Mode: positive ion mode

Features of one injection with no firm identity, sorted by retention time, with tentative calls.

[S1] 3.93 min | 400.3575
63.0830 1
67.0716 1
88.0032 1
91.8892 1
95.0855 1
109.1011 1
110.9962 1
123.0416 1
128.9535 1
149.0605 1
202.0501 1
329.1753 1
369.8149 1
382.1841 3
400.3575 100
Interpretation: Ion formula probably C27H46NO+. This scan alone may not settle the call.

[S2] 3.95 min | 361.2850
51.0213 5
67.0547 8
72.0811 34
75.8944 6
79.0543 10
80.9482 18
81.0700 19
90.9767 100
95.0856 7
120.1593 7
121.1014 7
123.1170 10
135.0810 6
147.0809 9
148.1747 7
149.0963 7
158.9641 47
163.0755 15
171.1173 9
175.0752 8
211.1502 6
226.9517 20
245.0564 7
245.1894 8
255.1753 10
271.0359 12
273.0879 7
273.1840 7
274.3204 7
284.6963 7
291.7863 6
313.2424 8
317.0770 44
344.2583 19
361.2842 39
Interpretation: Composition C22H37N2O2+; not identified further. This scan alone may not settle the call. Some main peaks are unassigned, so the spectrum may be mixed.

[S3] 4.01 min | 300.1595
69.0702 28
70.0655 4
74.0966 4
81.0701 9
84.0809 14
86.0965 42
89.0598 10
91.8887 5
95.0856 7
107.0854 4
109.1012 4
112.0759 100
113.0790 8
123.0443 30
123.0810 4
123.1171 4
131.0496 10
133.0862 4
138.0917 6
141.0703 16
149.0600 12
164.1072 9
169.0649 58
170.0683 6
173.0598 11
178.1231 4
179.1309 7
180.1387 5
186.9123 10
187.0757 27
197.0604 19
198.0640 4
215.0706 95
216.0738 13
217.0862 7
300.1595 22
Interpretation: Tentatively O=C(C=CC=CC=Cc1ccc(O)c(O)c1)N1CCCCC1 (C18H21NO3, [M+H]+). Estimated probability 0.54.
Chance of each structure for C18H21NO3 [M+H]+: O=C(C=CC=CC=Cc1ccc(O)c(O)c1)N1CCCCC1: 0.54; something else: 0.46
Annotated peaks: 69.0702 C5H9+; 74.0966 C4H12N+; 81.0701 C6H9+; 84.0809 C5H10N+; 86.0965 C5H12N+; 95.0856 C7H11+; 112.0759 C6H10NO+; 123.0443 C7H7O2+; 123.0810 C8H11O+; 131.0496 C9H7O+; 138.0917 C8H12NO+; 141.0703 C11H9+; 149.0600 C9H9O2+; 164.1072 C10H14NO+; 169.0649 C12H9O+; 173.0598 C11H9O2+; 180.1387 C11H18NO+; 187.0757 C12H11O2+; 197.0604 C13H9O2+; 215.0706 C13H11O3+ (C5H11N lost); 217.0862 C13H13O3+ (C5H9N lost); 300.1595 precursor

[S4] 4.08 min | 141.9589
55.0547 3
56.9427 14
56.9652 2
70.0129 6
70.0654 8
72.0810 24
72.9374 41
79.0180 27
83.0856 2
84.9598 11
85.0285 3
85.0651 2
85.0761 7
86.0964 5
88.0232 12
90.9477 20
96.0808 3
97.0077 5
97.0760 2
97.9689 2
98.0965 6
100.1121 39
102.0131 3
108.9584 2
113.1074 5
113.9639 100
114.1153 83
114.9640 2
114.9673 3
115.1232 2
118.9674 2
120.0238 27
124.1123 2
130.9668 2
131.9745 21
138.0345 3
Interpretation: Likely iron adduct ion: FeC3H4NO2+. This scan alone may not settle the call. Estimated probability 0.95.

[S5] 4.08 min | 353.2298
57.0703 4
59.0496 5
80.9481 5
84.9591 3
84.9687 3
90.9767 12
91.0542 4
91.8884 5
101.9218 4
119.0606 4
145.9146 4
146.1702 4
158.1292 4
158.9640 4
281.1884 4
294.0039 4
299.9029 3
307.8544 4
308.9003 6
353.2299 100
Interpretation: Ion formula probably C18H34NaO5+. This scan alone may not settle the call.

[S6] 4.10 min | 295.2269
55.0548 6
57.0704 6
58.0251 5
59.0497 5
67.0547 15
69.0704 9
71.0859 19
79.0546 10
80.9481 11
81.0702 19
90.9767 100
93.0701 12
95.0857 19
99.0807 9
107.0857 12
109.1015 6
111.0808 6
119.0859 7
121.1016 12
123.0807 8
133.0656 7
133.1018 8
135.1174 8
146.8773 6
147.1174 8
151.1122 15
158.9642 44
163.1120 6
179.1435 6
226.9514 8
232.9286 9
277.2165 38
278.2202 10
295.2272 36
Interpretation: C18H31O3+; most likely C18H30O3 as [M+H]+. No structure assigned. Estimated probability 0.81.
Annotated peaks: 55.0548 C4H7+; 57.0704 C4H9+; 59.0497 C3H7O+; 67.0547 C5H7+; 69.0704 C5H9+; 71.0859 C5H11+; 79.0546 C6H7+; 81.0702 C6H9+; 93.0701 C7H9+; 95.0857 C7H11+; 99.0807 C6H11O+; 107.0857 C8H11+; 109.1015 C8H13+; 111.0808 C7H11O+; 119.0859 C9H11+; 121.1016 C9H13+; 123.0807 C8H11O+; 133.0656 C9H9O+; 133.1018 C10H13+; 135.1174 C10H15+; 147.1174 C11H15+; 151.1122 C10H15O+; 163.1120 C11H15O+; 179.1435 C12H19O+; 277.2165 C18H29O2+ (H2O lost); 295.2272 precursor

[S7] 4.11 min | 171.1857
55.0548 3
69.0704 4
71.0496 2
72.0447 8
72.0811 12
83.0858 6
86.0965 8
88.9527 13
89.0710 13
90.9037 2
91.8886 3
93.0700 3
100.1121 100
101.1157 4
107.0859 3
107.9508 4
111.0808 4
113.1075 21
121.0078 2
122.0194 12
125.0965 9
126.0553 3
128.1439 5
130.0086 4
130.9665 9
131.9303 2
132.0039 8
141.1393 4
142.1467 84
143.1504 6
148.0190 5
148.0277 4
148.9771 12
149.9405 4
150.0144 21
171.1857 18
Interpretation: C10H23N2+; most likely C10H22N2 as [M+H]+. No structure assigned. Estimated probability 0.83.
Annotated peaks: 72.0811 C4H10N+ (C6H13N lost); 83.0858 C6H11+ (C4H12N2 lost); 86.0965 C5H12N+ (C5H11N lost); 100.1121 C6H14N+ (C4H9N lost); 113.1075 C6H13N2+ (C4H10 lost); 128.1439 C8H18N+ (C2H5N lost); 171.1857 precursor

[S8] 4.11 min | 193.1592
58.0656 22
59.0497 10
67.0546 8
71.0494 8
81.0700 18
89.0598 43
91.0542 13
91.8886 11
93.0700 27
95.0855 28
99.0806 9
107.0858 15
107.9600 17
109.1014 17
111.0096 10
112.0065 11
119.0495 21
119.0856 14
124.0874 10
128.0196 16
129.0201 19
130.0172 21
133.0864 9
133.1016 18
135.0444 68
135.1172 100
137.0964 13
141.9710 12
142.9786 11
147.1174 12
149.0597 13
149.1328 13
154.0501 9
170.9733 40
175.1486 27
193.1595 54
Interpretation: Ion formula probably C13H21O+. May be an in-source fragment.

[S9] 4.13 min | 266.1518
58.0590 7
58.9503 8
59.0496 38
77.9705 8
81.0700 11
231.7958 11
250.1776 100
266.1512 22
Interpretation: Composition C13H25KNO2+; not identified further. This ion alone may not settle the call.

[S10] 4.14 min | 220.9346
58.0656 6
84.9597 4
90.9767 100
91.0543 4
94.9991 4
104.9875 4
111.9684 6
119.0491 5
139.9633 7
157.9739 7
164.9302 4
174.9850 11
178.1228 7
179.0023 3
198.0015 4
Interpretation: Reads as inorganic or metal-containing ion. This scan alone may not settle the call. Estimated probability 0.78.

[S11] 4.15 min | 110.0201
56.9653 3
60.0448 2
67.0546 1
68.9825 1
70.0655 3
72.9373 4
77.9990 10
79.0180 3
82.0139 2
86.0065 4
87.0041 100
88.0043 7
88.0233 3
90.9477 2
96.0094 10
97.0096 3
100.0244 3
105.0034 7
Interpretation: Likely magnesium adduct ion: MgC2H4N3O+. This scan alone may not settle the call. Estimated probability 0.89.

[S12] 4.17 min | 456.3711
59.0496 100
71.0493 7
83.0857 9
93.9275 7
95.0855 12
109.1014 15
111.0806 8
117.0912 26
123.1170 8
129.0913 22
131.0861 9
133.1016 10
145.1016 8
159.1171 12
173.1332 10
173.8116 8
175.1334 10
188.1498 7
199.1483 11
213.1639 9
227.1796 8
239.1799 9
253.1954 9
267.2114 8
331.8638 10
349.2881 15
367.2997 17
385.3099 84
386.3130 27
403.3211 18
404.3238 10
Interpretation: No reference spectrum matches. Formula: undetermined. By mass alone: 173.1332 C13H17+, 159.1171 C12H15+, 145.1016 C11H13+, 133.1016 C10H13+, 131.0861 C10H11+, 129.0913 C7H13O2+, 123.1170 C9H15+, 117.0912 C6H13O2+, 111.0806 C7H11O+, 109.1014 C8H13+, 95.0855 C7H11+, 83.0857 C6H11+, 71.0493 C4H7O+, 59.0496 C3H7O+.

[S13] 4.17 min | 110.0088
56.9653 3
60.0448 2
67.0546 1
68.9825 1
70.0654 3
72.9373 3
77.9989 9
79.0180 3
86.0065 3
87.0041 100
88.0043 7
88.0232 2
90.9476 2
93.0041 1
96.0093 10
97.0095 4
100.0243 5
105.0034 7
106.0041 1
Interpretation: Likely magnesium adduct ion: MgC3H4NO2+. Estimated probability 0.94.

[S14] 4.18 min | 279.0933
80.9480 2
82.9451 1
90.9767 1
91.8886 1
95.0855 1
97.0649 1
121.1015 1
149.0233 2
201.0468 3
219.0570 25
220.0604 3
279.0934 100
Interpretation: Ion formula probably C18H16OP+.

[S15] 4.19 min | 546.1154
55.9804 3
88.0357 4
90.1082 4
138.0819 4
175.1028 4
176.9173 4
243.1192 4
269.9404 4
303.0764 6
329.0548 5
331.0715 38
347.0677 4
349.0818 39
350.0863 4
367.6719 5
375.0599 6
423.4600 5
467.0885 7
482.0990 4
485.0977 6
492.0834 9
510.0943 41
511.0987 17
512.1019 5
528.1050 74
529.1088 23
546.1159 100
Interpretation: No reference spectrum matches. Formula: undetermined. Losses from the precursor: H2O to 528.1050, 2 H2O to 510.0943, 3 H2O to 492.0834.
